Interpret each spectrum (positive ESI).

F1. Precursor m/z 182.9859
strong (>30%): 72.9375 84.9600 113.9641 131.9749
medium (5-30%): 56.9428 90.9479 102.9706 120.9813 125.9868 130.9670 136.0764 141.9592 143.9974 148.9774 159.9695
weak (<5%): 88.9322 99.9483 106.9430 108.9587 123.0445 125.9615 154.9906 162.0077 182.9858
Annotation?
Likely inorganic or metal-containing ion. Retention time: 1.4 min.

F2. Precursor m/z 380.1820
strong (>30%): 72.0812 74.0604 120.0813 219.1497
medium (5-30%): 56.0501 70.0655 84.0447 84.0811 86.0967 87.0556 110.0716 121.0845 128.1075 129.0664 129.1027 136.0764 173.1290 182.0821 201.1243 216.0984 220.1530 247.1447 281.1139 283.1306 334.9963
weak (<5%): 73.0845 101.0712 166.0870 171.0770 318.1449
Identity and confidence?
Likely Val-Phe-Asp, CC(C)C(N)C(=O)NC(Cc1ccccc1)C(=O)NC(CC(=O)O)C(=O)O or a close isomer (C18H25N3O6, [M+H]+). Class: Polypeptides. Retention time: 1.4 min.
Chance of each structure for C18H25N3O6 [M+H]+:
- Val-Phe-Asp, CC(C)C(N)C(=O)NC(Cc1ccccc1)C(=O)NC(CC(=O)O)C(=O)O: 0.71
- other: 0.29
Peak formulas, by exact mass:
- 283.1306 C13H19N2O5+ (C5H7NO lost)
- 281.1139 C13H17N2O5+ (C5H9NO lost)
- 247.1447 C14H19N2O2+
- 219.1497 C13H19N2O+
- 216.0984 C8H14N3O4+
- 201.1243 C9H17N2O3+
- 182.0821 C9H12NO3+
- 173.1290 C8H17N2O2+
- 171.0770 C7H11N2O3+
- 136.0764 C8H10NO+
- 129.1027 C6H13N2O+
- 129.0664 C5H9N2O2+
- 128.1075 C7H14NO+
- 120.0813 C8H10N+
- 110.0716 C5H8N3+
- 101.0712 C4H9N2O+
- 87.0556 C3H7N2O+
- 86.0967 C5H12N+
- 84.0811 C5H10N+
- 84.0447 C4H6NO+
- 74.0604 C3H8NO+
- 72.0812 C4H10N+
- 70.0655 C4H8N+
- 56.0501 C3H6N+

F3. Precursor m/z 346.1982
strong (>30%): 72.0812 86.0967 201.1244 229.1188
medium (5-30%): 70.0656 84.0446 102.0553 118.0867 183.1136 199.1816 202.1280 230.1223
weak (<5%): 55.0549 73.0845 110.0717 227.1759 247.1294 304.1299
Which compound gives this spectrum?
Ion C15H28N3O6+, likely [M+H]+ of C15H27N3O6; structure open. Retention time: 1.4 min.
Chance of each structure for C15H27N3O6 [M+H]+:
- Val-Glu-Val, CC(C)C(N)C(=O)NC(CCC(=O)O)C(=O)NC(C(=O)O)C(C)C: 0.28
- Glu-Val-Val, CC(C)C(NC(=O)C(NC(=O)C(N)CCC(=O)O)C(C)C)C(=O)O: 0.10
- other: 0.62
Peak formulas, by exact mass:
- 229.1188 C10H17N2O4+
- 227.1759 C12H23N2O2+
- 201.1244 C9H17N2O3+
- 199.1816 C11H23N2O+
- 183.1136 C9H15N2O2+
- 118.0867 C5H12NO2+
- 110.0717 C5H8N3+
- 102.0553 C4H8NO2+
- 86.0967 C5H12N+
- 84.0446 C4H6NO+
- 72.0812 C4H10N+
- 70.0656 C4H8N+
- 55.0549 C4H7+

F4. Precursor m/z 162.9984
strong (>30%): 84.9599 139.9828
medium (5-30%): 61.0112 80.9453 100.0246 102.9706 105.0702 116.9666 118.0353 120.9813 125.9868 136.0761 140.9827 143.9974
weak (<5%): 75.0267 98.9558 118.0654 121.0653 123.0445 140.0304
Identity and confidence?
Likely inorganic or metal-containing ion. Retention time: 1.4 min.

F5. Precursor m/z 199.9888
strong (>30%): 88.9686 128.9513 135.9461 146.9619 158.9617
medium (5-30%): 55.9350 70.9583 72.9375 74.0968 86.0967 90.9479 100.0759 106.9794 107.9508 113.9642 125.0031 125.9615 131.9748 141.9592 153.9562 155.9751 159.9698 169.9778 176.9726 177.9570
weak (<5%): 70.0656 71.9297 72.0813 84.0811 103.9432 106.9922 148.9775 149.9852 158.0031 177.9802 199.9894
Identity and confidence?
Likely inorganic or metal-containing ion. Retention time: 1.3 min.

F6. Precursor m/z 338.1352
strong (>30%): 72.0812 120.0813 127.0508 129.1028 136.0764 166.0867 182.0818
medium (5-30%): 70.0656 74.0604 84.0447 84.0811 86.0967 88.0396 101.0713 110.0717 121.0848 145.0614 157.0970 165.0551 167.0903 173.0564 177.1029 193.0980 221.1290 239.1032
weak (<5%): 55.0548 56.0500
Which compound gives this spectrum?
Likely Gly-Asp-Phe, NCC(=O)NC(CC(=O)O)C(=O)NC(Cc1ccccc1)C(=O)O or a close isomer (C15H19N3O6, [M+H]+). Class: Carboxylic acids and derivatives. Retention time: 1.2 min.
Chance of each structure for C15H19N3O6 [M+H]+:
- Gly-Asp-Phe, NCC(=O)NC(CC(=O)O)C(=O)NC(Cc1ccccc1)C(=O)O: 0.70
- other: 0.30
Peak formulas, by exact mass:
- 239.1032 C11H15N2O4+ (C4H5NO2 lost)
- 221.1290 C12H17N2O2+
- 193.0980 C10H13N2O2+
- 182.0818 C9H12NO3+
- 177.1029 C10H13N2O+
- 173.0564 C6H9N2O4+
- 166.0867 C9H12NO2+
- 165.0551 C9H9O3+
- 157.0970 C7H13N2O2+
- 145.0614 C5H9N2O3+
- 136.0764 C8H10NO+
- 129.1028 C6H13N2O+
- 127.0508 C5H7N2O2+
- 120.0813 C8H10N+
- 110.0717 C5H8N3+
- 101.0713 C4H9N2O+
- 88.0396 C3H6NO2+
- 86.0967 C5H12N+
- 84.0811 C5H10N+
- 84.0447 C4H6NO+
- 74.0604 C3H8NO+
- 72.0812 C4H10N+
- 70.0656 C4H8N+

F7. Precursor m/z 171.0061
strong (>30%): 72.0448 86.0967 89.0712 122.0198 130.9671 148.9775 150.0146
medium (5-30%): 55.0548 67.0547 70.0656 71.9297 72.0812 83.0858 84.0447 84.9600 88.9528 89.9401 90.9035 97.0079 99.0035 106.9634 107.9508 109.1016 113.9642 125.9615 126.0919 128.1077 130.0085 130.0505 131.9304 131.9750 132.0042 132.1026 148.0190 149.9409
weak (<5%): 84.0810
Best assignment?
Likely inorganic or metal-containing ion. A better scan would help confirm this. Retention time: 1.4 min.

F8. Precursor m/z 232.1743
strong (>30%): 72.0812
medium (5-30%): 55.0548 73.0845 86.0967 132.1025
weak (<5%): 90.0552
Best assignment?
Fragments with one fitting formula: 86.0967 C5H12N+, 72.0812 C4H10N+, 55.0548 C4H7+. Ranked ion formulas (unconfirmed): C12H26NOS+, score 0.29. Retention time: 1.3 min.

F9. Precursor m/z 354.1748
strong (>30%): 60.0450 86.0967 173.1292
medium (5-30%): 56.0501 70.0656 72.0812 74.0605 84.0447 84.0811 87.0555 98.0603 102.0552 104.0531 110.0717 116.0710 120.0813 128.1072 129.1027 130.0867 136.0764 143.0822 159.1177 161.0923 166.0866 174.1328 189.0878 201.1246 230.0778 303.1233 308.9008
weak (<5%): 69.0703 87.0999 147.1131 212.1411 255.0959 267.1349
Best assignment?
Fragments with one fitting formula: 173.1292 C8H17N2O2+, 161.0923 C6H13N2O3+, 159.1177 C12H15+, 143.0822 C6H11N2O2+, 136.0764 C8H10NO+, 130.0867 C6H12NO2+, 129.1027 C6H13N2O+, 128.1072 C7H14NO+, 120.0813 C8H10N+, 116.0710 C5H10NO2+, 110.0717 C5H8N3+, 102.0552 C4H8NO2+, 98.0603 C5H8NO+, 87.0555 C3H7N2O+, 86.0967 C5H12N+, 84.0811 C5H10N+, 84.0447 C4H6NO+, 74.0605 C3H8NO+, 72.0812 C4H10N+, 70.0656 C4H8N+, 60.0450 C2H6NO+, 56.0501 C3H6N+. Retention time: 1.3 min.

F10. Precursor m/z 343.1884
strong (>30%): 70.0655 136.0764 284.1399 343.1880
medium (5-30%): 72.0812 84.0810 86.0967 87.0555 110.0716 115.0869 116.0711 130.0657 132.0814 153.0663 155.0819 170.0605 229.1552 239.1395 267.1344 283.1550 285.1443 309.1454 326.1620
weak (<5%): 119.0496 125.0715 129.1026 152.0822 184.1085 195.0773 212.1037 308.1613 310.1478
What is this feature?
[M+H]+ of C17H22N6O2; a weak lead is NC(N)=NCCCC1NC(=O)C(Cc2c[nH]c3ccccc23)NC1=O or something close to it. Class: Indoles and derivatives. A better scan would help confirm this. Retention time: 1.2 min.
Chance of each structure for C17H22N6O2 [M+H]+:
- NC(N)=NCCCC1NC(=O)C(Cc2c[nH]c3ccccc23)NC1=O: 0.51
- other: 0.49
Peak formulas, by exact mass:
- 343.1880 precursor
- 326.1620 C17H20N5O2+ (NH3 lost)
- 284.1399 C16H18N3O2+ (CH5N3 lost)
- 283.1550 C16H19N4O+ (CH4N2O lost)
- 239.1395 C10H17N5O2+•
- 184.1085 C8H14N3O2+
- 170.0605 C11H8NO+
- 155.0819 C7H11N2O2+
- 153.0663 C7H9N2O2+
- 152.0822 C7H10N3O+
- 136.0764 C8H10NO+
- 132.0814 C9H10N+
- 130.0657 C9H8N+
- 129.1026 C6H13N2O+
- 125.0715 C6H9N2O+
- 119.0496 C8H7O+
- 116.0711 C5H10NO2+
- 115.0869 C5H11N2O+
- 110.0716 C5H8N3+
- 87.0555 C3H7N2O+
- 86.0967 C5H12N+
- 84.0810 C5H10N+
- 72.0812 C4H10N+
- 70.0655 C4H8N+

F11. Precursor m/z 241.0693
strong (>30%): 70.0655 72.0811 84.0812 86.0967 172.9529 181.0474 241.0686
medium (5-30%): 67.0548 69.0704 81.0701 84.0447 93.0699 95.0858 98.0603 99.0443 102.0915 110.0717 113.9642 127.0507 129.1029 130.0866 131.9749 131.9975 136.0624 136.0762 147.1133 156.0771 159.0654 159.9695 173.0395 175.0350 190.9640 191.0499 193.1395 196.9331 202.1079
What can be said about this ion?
Losses from the precursor: C2H4O2 to 181.0474. Fragments with one fitting formula: 136.0762 C8H10NO+, 136.0624 C5H6N5+, 110.0717 C5H8N3+, 99.0443 C5H7O2+, 98.0603 C5H8NO+, 95.0858 C7H11+, 93.0699 C7H9+, 84.0447 C4H6NO+, 81.0701 C6H9+, 70.0655 C4H8N+, 69.0704 C5H9+, 67.0548 C5H7+. Retention time: 1.3 min.

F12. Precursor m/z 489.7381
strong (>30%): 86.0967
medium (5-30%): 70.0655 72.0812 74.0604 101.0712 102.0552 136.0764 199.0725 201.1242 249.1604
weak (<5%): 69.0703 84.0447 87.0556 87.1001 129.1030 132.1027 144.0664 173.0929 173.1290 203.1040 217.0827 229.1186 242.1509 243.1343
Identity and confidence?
Fragments with one fitting formula: 136.0764 C8H10NO+, 102.0552 C4H8NO2+, 101.0712 C4H9N2O+, 86.0967 C5H12N+, 74.0604 C3H8NO+, 72.0812 C4H10N+, 70.0655 C4H8N+. Retention time: 1.4 min.

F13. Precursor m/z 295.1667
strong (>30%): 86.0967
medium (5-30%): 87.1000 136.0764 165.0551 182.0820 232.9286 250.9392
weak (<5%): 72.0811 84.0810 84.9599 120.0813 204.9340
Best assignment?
Likely H-Leu-Tyr-OH, CC(C)CC(N)C(=O)NC(Cc1ccc(O)cc1)C(=O)O or a close isomer (C15H22N2O4, [M+H]+). Retention time: 1.4 min.
Chance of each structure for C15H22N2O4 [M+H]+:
- H-Leu-Tyr-OH, CC(C)CC(N)C(=O)NC(Cc1ccc(O)cc1)C(=O)O: 0.21
- Ile-Tyr, CCC(C)C(N)C(=O)NC(Cc1ccc(O)cc1)C(=O)O: 0.14
- other: 0.65
Peak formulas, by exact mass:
- 182.0820 C9H12NO3+
- 165.0551 C9H9O3+
- 136.0764 C8H10NO+
- 120.0813 C8H10N+
- 86.0967 C5H12N+

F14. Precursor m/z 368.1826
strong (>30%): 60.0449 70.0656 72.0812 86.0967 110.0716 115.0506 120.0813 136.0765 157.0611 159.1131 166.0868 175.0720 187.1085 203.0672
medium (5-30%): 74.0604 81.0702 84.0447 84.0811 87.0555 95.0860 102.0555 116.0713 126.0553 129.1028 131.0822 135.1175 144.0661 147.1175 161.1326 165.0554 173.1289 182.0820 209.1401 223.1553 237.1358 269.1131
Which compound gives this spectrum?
[M+H]+ of C17H25N3O6; a weak lead is Ser-Val-Tyr, CC(C)C(NC(=O)C(N)CO)C(=O)NC(Cc1ccc(O)cc1)C(=O)O or something close to it. Retention time: 1.3 min.
Chance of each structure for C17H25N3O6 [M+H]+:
- Ser-Val-Tyr, CC(C)C(NC(=O)C(N)CO)C(=O)NC(Cc1ccc(O)cc1)C(=O)O: 0.28
- Val-Ser-Tyr, CC(C)C(N)C(=O)NC(CO)C(=O)NC(Cc1ccc(O)cc1)C(=O)O: 0.05
- other: 0.67
Peak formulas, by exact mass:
- 269.1131 C12H17N2O5+ (C5H9NO lost)
- 203.0672 C7H11N2O5+
- 187.1085 C8H15N2O3+
- 182.0820 C9H12NO3+
- 175.0720 C6H11N2O4+
- 173.1289 C8H17N2O2+
- 166.0868 C9H12NO2+
- 165.0554 C9H9O3+
- 161.1326 C12H17+
- 159.1131 C7H15N2O2+
- 157.0611 C6H9N2O3+
- 147.1175 C11H15+
- 144.0661 C6H10NO3+
- 136.0765 C8H10NO+
- 135.1175 C10H15+
- 131.0822 C5H11N2O2+
- 129.1028 C6H13N2O+
- 126.0553 C6H8NO2+
- 120.0813 C8H10N+
- 116.0713 C5H10NO2+
- 115.0506 C4H7N2O2+
- 110.0716 C5H8N3+
- 102.0555 C4H8NO2+
- 95.0860 C7H11+
- 87.0555 C3H7N2O+
- 86.0967 C5H12N+
- 84.0811 C5H10N+
- 84.0447 C4H6NO+
- 81.0702 C6H9+
- 74.0604 C3H8NO+
- 72.0812 C4H10N+
- 70.0656 C4H8N+
- 60.0449 C2H6NO+

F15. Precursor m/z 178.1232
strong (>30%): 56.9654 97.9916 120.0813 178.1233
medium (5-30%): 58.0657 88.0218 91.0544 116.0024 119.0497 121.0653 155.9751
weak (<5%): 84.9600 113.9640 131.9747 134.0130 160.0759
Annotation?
Best ion formula, uncertain: C11H16NO+. Retention time: 1.4 min.
Chance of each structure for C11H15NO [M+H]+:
- 4-anilinopentan-2-one, CC(=O)CC(C)Nc1ccccc1: 0.50
- other: 0.50
Peak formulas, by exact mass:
- 178.1233 precursor
- 121.0653 C8H9O+ (C3H7N lost)
- 120.0813 C8H10N+ (C3H6O lost)
- 119.0497 C8H7O+ (C3H9N lost)
- 91.0544 C7H7+ (C4H9NO lost)
- 58.0657 C3H8N+

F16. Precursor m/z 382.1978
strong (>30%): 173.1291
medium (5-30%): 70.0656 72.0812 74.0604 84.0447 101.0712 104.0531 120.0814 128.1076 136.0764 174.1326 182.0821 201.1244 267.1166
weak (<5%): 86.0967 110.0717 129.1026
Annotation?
[M+H]+ of C18H27N3O6; a weak lead is Thr-Val-Tyr, CC(C)C(NC(=O)C(N)C(C)O)C(=O)NC(Cc1ccc(O)cc1)C(=O)O or something close to it. Retention time: 1.3 min.
Chance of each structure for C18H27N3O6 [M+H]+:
- Thr-Val-Tyr, CC(C)C(NC(=O)C(N)C(C)O)C(=O)NC(Cc1ccc(O)cc1)C(=O)O: 0.20
- Val-Thr-Tyr, CC(C)C(N)C(=O)NC(C(=O)NC(Cc1ccc(O)cc1)C(=O)O)C(C)O: 0.05
- Ser-Ile-Tyr, CCC(C)C(NC(=O)C(N)CO)C(=O)NC(Cc1ccc(O)cc1)C(=O)O: 0.05
- other: 0.70
Peak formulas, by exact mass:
- 201.1244 C9H17N2O3+
- 182.0821 C9H12NO3+
- 173.1291 C8H17N2O2+
- 136.0764 C8H10NO+
- 128.1076 C7H14NO+
- 120.0814 C8H10N+
- 101.0712 C4H9N2O+
- 84.0447 C4H6NO+
- 74.0604 C3H8NO+
- 72.0812 C4H10N+
- 70.0656 C4H8N+

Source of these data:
Organism or sample type: Mus musculus
Mass spectrometer: Q-Exactive
Preparation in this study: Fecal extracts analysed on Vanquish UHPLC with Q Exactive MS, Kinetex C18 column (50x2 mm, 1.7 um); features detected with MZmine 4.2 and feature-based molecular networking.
Material: feces
Genotype: Apoe knockout
Title: ApoEKO IHC mousegut
